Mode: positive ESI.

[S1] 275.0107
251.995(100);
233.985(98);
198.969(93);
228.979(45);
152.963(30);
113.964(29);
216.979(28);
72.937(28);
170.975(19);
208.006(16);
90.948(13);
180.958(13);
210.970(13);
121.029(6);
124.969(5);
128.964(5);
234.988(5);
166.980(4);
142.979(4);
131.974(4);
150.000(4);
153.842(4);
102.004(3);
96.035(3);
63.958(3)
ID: Likely inorganic or metal-containing ion. Estimated probability 0.80. RT 1.3 min.

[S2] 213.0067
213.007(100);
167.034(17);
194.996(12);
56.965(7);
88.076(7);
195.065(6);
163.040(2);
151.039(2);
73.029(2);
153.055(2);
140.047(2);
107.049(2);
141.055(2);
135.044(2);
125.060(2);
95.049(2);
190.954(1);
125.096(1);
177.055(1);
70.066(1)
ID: Losses from the precursor: H2O to 194.996. Small ions: 73.029 C3H5O2+. No confident formula. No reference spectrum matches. RT 1.3 min.

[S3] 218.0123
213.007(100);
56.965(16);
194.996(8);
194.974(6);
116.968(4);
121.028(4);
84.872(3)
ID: Likely metal adduct ion. Estimated probability 0.56. RT 1.3 min.

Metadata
Instrument: Q Exactive
Preparation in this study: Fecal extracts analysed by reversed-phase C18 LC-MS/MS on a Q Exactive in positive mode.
Run type: medium control
Project: ONR Primary - Rat - fecal
